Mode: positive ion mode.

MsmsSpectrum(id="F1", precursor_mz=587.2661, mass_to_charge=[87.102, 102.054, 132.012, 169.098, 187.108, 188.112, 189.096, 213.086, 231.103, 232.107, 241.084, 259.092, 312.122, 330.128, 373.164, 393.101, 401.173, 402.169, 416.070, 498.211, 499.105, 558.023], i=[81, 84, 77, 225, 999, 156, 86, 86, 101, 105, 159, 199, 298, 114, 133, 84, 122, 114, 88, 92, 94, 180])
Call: Ion C24H39N6O11+, likely [M+H]+ of C24H38N6O11; structure open. Class: Polypeptides. This scan alone may not settle the call. It comes off at 0.8 min.
Structure candidates for C24H38N6O11 [M+H]+, most likely first: CC(NC(=O)C1CCCN1C(=O)C(C)NC(=O)C(C)NC(=O)C(CCC(=O)O)NC(=O)C(N)CCC(=O)O)C(=O)O (in silico) 0.16; not listed 0.84

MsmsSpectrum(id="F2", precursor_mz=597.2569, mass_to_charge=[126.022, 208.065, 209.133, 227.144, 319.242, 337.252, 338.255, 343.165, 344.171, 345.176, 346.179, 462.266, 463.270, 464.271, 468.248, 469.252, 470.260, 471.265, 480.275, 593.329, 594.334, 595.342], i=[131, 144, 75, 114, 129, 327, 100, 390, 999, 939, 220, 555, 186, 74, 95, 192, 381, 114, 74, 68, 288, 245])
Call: Best ion formula, uncertain: C27H46KN2O8S+. It comes off at 2.2 min.
Structure candidates for C27H46N2O8S [M+K]+, most likely first: CC(CCC(=O)NCCS(=O)(=O)O)C1CCC2C3C(O)CC4CC(OC(N)=O)CCC4(C)C3CC(O)C12C (in silico) 0.17; not listed 0.83

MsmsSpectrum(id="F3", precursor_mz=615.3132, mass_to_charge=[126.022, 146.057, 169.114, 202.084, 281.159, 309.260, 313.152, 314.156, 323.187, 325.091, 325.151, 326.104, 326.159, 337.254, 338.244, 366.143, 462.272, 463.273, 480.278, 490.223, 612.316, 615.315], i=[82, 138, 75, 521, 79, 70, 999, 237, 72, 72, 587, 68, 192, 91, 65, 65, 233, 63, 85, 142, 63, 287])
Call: Best ion formula, uncertain: C33H44N4NaO6+. It comes off at 3.0 min.
Structure candidates for C33H44N4O6 [M+Na]+, most likely first: Urobilinogen, CCC1=C(C)C(Cc2[nH]c(Cc3[nH]c(CC4NC(=O)C(C)=C4CC)c(C)c3CCC(=O)O)c(CCC(=O)O)c2C)NC1=O 0.47; not listed 0.53

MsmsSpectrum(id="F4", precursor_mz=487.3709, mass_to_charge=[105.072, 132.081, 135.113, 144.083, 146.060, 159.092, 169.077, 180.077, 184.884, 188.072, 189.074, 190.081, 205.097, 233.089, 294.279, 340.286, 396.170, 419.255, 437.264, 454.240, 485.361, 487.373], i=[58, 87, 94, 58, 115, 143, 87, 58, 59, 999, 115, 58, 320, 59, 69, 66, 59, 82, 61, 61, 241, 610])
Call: By mass alone: 135.113 C5H15N2O2+, 132.081 C9H10N+. It comes off at 4.4 min.

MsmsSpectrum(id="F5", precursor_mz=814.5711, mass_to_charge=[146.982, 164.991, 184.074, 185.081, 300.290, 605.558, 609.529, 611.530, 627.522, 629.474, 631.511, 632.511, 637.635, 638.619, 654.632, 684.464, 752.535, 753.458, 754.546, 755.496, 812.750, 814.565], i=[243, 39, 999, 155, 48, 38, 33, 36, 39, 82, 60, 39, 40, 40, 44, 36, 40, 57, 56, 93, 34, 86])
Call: Best ion formula, uncertain: C46H82NNaO7P+. This spectrum alone may not be enough to confirm it. It comes off at 6.3 min.

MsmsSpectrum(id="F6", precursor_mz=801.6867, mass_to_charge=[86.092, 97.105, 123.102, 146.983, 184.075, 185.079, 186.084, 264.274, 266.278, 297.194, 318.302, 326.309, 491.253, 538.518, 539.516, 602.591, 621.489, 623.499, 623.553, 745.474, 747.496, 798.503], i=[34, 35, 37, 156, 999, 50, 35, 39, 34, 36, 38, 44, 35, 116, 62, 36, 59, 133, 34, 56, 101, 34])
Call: Tentatively the lipid SM 41:1;O2 (C46H93N2O6P, [M+H]+). It comes off at 6.4 min.

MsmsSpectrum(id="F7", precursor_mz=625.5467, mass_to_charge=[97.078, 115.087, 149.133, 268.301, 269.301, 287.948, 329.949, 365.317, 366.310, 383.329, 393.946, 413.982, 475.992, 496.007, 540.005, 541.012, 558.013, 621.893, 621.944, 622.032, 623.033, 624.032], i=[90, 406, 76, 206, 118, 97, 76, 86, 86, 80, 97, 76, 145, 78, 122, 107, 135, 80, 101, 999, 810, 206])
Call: The ion is C37H73N2O5+. Some main peaks are unassigned, so the spectrum may be mixed. It comes off at 7.6 min.

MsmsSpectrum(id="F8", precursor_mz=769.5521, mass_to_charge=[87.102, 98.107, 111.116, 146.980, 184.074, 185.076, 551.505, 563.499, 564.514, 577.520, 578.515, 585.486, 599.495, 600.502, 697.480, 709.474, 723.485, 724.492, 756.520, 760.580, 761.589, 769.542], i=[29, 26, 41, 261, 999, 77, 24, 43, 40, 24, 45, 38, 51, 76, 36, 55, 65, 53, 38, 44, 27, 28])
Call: Best ion formula, uncertain: C43H79NO8P+. It comes off at 8.0 min.

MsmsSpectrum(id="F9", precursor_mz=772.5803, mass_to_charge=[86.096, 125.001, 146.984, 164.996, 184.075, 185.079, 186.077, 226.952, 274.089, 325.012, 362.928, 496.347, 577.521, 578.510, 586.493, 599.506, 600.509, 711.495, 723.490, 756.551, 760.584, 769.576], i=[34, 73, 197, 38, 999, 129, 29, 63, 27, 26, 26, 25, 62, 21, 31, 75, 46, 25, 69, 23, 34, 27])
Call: Ion C43H83NO8P+, likely [M+H]+ of C43H82NO8P; structure open. It comes off at 8.0 min.

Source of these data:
Organism: Mus musculus
MS platform: impact
Sample metadata: material: feces; genotype: ApoE knockout
Project: ApoE-Knockout Mice Hypoxia Antibiotics
